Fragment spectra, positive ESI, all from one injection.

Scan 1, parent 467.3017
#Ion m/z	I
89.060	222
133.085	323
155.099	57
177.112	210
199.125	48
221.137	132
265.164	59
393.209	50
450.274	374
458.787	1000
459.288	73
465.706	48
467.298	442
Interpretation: Mass differences fit NH3 to 450.274. Small ions: 89.060 C4H9O2+. Possible markers: 89.060 (polyethylene glycol unit). Retention 0.3 min.

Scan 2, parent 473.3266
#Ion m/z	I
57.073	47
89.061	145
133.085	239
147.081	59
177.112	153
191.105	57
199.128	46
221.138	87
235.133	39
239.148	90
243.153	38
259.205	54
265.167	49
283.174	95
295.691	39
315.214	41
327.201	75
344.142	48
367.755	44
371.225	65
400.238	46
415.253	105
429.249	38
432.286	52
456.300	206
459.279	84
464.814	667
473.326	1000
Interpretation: Mass differences fit NH3 to 456.300. Small ions: 89.061 C4H9O2+. Possible markers: 89.061 (polyethylene glycol unit). Retention 0.6 min.

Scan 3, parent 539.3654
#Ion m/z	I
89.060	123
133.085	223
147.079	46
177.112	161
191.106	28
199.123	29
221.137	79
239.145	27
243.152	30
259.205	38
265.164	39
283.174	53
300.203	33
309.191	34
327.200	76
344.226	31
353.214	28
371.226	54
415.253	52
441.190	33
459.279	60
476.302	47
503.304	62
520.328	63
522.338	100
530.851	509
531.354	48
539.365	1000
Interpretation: Mass differences fit NH3 to 522.338. Small ions: 89.060 C4H9O2+. Possible markers: 89.060 (polyethylene glycol unit). Retention 0.4 min.

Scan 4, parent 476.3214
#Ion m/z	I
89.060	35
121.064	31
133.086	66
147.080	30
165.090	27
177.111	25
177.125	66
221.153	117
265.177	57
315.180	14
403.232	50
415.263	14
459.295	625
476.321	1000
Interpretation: Tentative composition C24H46NO8+. Another ion of the same compound would help confirm this. Estimated probability 0.81. Retention 0.6 min.
Fragment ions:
  89.060 C4H9O2+
  121.064 C8H9O+
  133.086 C6H13O3+
  147.080 C10H11O+
  165.090 C10H13O2+
  221.153 C14H21O2+
  403.232 C20H35O8+ (loss of C4H11N)
  459.295 C24H43O8+ (loss of NH3)
  476.321 C24H46NO8+ (precursor)

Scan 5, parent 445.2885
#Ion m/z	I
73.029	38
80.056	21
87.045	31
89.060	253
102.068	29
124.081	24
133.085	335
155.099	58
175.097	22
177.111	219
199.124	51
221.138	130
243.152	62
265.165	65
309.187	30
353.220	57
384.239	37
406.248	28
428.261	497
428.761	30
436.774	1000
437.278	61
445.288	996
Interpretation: Mass differences fit NH3 to 428.261. Small ions: 89.060 C4H9O2+. Possible markers: 89.060 (polyethylene glycol unit). Retention 0.3 min.

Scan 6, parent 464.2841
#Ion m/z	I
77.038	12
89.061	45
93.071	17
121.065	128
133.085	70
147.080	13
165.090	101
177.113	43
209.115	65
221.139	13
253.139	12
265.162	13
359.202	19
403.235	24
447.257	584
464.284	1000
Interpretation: [M+NH4]+ of C22H38O9, probably OCCOCCOCCOCCOCCOCCOCCOCCOc1ccccc1. Estimated probability 0.73. Retention 0.4 min.
Fragment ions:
  121.065 C8H9O+ (*CCOc1ccccc1)
  133.085 C6H13O3+ (*CCOCCOCCO)
  165.090 C10H13O2+ (*CCOCCOc1ccccc1)
  177.113 C8H17O4+ (*CCOCCOCCOCCO)
  209.115 C12H17O3+ (*CCOCCOCCOc1ccccc1)
  447.257 C22H39O9+ (loss of NH3)
  464.284 C22H42NO9+ (precursor)
Possible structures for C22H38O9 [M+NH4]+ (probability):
  OCCOCCOCCOCCOCCOCCOCCOCCOc1ccccc1, p=0.73
  none of these, p=0.27

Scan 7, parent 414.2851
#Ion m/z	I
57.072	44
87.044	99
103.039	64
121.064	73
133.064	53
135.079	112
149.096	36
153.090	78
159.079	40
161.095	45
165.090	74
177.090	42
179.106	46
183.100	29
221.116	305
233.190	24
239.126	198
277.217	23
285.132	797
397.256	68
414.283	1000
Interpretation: Likely formula C22H36O6 ([M+NH4]+, ion C22H40NO6+). Estimated probability 0.85. Retention 0.5 min.
Fragment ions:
  87.044 C4H7O2+
  103.039 C4H7O3+
  121.064 C8H9O+
  133.064 C9H9O+
  135.079 C9H11O+
  149.096 C10H13O+
  153.090 C9H13O2+
  159.079 C11H11O+
  161.095 C11H13O+
  165.090 C10H13O2+
  177.090 C11H13O2+
  179.106 C11H15O2+
  221.116 C13H17O3+
  239.126 C13H19O4+
  285.132 C14H21O6+
  397.256 C22H37O6+ (loss of NH3)
  414.283 C22H40NO6+ (precursor)
Possible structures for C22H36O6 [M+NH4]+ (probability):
  CC(C)(C)CC(C)(C)c1ccc(OCCOCCOCCOCC(=O)O)cc1 (in silico), p=0.11
  2-[2-[2-[2-(4-octylphenoxy)ethoxy]ethoxy]ethoxy]acetic acid, CCCCCCCCc1ccc(OCCOCCOCCOCC(=O)O)cc1, p=0.08
  CCCCCC(C)(C)c1ccc(OCCOCCOCCOCC(=O)O)cc1, p=0.05
  none of these, p=0.76

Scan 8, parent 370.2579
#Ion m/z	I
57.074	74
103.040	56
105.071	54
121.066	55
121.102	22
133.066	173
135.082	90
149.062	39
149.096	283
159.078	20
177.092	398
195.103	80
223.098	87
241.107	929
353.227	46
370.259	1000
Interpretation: Likely formula C20H32O5 ([M+NH4]+, ion C20H36NO5+). Estimated probability 0.85. Retention 0.5 min.
Fragment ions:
  103.040 C4H7O3+
  105.071 C8H9+
  135.082 C9H11O+
  149.096 C10H13O+
  177.092 C11H13O2+
  241.107 C12H17O5+
  370.259 C20H36NO5+ (precursor)
Possible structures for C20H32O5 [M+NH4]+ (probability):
  CC(C)(C)CC(C)(C)c1ccc(OCCOCCOCC(=O)O)cc1 (in silico), p=0.13
  CCCCCC(C)(C)c1ccc(OCCOCCOCC(=O)O)cc1, p=0.10
  2-[2-[2-(4-octylphenoxy)ethoxy]ethoxy]acetic acid, CCCCCCCCc1ccc(OCCOCCOCC(=O)O)cc1, p=0.03
  none of these, p=0.74

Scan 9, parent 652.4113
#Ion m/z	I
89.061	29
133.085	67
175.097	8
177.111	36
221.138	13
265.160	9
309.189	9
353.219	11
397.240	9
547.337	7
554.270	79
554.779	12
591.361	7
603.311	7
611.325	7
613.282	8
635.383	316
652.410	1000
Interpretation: Tentatively HO-PEG14-OH, OCCOCCOCCOCCOCCOCCOCCOCCOCCOCCOCCOCCOCCOCCO (C28H58O15, [M+NH4]+). Class: Organooxygen compounds. Estimated probability 0.62. Retention 0.4 min.
Fragment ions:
  133.085 C6H13O3+
  177.111 C8H17O4+
  221.138 C10H21O5+
  635.383 C28H59O15+ (loss of NH3)
  652.410 C28H62NO15+ (precursor)
Possible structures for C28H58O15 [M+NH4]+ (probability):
  HO-PEG14-OH, OCCOCCOCCOCCOCCOCCOCCOCCOCCOCCOCCOCCOCCOCCO, p=0.62
  none of these, p=0.38

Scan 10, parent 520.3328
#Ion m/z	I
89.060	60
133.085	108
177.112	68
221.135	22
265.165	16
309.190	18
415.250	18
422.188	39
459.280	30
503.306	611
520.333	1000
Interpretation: [M+NH4]+ of C22H46O12, probably undecaethylene glycol, OCCOCCOCCOCCOCCOCCOCCOCCOCCOCCOCCO. Class: Organooxygen compounds. Estimated probability 0.84. Retention 0.4 min.
Fragment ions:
  89.060 C4H9O2+ (*CCOCCO)
  133.085 C6H13O3+ (*CCOCCOCCO)
  177.112 C8H17O4+ (*CCOCCOCCOCCO)
  459.280 C20H43O11+ (*OCCOCCOCCOCCOCCOCCOCCOCCOCCOCCO)
  503.306 C22H47O12+ (loss of NH3)
  520.333 C22H50NO12+ (precursor)
Possible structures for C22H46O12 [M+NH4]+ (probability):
  undecaethylene glycol, OCCOCCOCCOCCOCCOCCOCCOCCOCCOCCOCCO, p=0.84
  none of these, p=0.16

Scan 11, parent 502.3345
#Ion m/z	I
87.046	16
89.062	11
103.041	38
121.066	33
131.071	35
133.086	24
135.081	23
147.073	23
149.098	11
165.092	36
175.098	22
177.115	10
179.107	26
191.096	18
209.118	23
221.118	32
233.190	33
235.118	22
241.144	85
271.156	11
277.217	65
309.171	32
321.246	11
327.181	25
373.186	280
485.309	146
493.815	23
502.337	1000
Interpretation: Tentatively CC(C)(C)CC(C)(C)c1ccc(OCCOCCOCCOCCOCCOCC(=O)O)cc1 (C26H44O8, [M+NH4]+). Estimated probability 0.56. Retention 0.5 min.
Fragment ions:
  131.071 C6H11O3+
  133.086 C6H13O3+
  135.081 C9H11O+
  165.092 C10H13O2+
  179.107 C11H15O2+
  209.118 C12H17O3+
  221.118 C13H17O3+
  233.190 C16H25O+
  235.118 C10H19O6+
  241.144 C13H21O4+
  277.217 C18H29O2+
  327.181 C17H27O6+
  373.186 C18H29O8+
  485.309 C26H45O8+ (loss of NH3)
  502.337 C26H48NO8+ (precursor)
Possible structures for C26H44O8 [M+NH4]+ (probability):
  CC(C)(C)CC(C)(C)c1ccc(OCCOCCOCCOCCOCCOCC(=O)O)cc1, p=0.56
  CCCCCCCCc1ccc(OCCOCCOCCOCCOCCOCC(=O)O)cc1, p=0.09
  CCCCCC(C)(C)c1ccc(OCCOCCOCCOCCOCCOCC(=O)O)cc1, p=0.08
  none of these, p=0.27

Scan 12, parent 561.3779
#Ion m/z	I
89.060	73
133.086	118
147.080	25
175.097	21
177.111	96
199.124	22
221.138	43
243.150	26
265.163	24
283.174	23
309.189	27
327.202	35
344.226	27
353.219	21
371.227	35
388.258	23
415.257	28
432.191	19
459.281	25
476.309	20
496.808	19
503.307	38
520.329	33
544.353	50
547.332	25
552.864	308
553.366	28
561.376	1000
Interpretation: Mass differences fit NH3 to 544.353. Small ions: 89.060 C4H9O2+. Possible markers: 89.060 (polyethylene glycol unit). Retention 0.4 min.

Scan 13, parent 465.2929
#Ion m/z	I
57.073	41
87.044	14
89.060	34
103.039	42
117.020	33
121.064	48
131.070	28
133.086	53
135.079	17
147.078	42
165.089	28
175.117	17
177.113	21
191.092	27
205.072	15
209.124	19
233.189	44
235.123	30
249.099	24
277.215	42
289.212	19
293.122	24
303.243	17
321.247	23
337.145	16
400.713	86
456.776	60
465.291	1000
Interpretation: Small ions: 103.039 C4H7O3+, 89.060 C4H9O2+, 87.044 C4H7O2+. Possible markers: 89.060 (polyethylene glycol unit). Retention 0.6 min.

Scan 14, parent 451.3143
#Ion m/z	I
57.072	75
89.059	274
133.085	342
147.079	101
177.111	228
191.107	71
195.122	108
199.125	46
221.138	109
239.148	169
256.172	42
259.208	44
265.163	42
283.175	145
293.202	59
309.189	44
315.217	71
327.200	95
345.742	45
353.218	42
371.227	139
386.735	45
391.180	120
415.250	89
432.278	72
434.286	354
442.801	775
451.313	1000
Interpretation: Mass differences fit NH3 to 434.286. Small ions: 89.059 C4H9O2+. Possible markers: 89.059 (polyethylene glycol unit). Retention 0.5 min.

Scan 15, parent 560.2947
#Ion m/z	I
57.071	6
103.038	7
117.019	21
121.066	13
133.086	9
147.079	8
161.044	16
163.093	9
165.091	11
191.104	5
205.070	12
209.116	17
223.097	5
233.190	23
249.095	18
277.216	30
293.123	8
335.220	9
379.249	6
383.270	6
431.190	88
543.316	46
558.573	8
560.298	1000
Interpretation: Small ions: 121.066 C8H9O+, 103.038 C4H7O3+, 57.071 C4H9+. Retention 0.4 min.

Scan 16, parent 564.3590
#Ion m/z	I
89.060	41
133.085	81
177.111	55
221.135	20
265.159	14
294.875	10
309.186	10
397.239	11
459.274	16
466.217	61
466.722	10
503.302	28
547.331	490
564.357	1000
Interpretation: [M+NH4]+ of C24H50O13, probably dodecaethylene glycol, OCCOCCOCCOCCOCCOCCOCCOCCOCCOCCOCCOCCO. Class: Organooxygen compounds. Estimated probability 0.79. Retention 0.4 min.
Fragment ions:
  89.060 C4H9O2+ (*CCOCCO)
  133.085 C6H13O3+ (*CCOCCOCCO)
  177.111 C8H17O4+ (*CCOCCOCCOCCO)
  503.302 C22H47O12+ (*OCCOCCOCCOCCOCCOCCOCCOCCOCCOCCOCCO)
  547.331 C24H51O13+ (loss of NH3)
  564.357 C24H54NO13+ (precursor)
Possible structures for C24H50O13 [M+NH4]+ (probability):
  dodecaethylene glycol, OCCOCCOCCOCCOCCOCCOCCOCCOCCOCCOCCOCCO, p=0.79
  none of these, p=0.21

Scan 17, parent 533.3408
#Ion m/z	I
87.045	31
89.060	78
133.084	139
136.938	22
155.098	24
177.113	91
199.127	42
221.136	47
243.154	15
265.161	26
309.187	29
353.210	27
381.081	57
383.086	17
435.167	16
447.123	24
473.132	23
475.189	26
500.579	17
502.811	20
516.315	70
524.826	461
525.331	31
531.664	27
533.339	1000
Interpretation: Mass differences fit NH3 to 516.315. Small ions: 89.060 C4H9O2+, 87.045 C4H7O2+. Possible markers: 89.060 (polyethylene glycol unit). Retention 0.4 min.

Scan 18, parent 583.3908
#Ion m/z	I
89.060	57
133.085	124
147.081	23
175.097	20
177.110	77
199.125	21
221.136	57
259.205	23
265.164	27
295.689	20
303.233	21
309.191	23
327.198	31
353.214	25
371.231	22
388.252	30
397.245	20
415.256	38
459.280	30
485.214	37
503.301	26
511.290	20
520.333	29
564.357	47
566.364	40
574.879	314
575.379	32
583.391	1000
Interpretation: Mass differences fit NH3 to 566.364. Small ions: 89.060 C4H9O2+. Possible markers: 89.060 (polyethylene glycol unit). Retention 0.5 min.

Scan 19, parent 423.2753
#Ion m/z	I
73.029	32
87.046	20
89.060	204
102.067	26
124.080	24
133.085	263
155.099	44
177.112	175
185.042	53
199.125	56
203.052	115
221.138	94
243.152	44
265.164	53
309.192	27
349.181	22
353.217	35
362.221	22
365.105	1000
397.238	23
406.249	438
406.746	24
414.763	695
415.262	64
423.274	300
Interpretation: Mass differences fit NH3 to 406.249. Small ions: 89.060 C4H9O2+. Possible markers: 89.060 (polyethylene glycol unit). Retention 0.3 min.

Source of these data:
Species: Rattus norvegicus
Run details: material: isolated skeletal muscle mitochondria (gastrocnemius); treatment: rest (no exercise); method: positive mode; strain: high capacity runner (HCR)
Dataset: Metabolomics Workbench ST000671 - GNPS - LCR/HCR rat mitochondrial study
Keywords: Metabolomics Workbench, ST000671, MS analysis
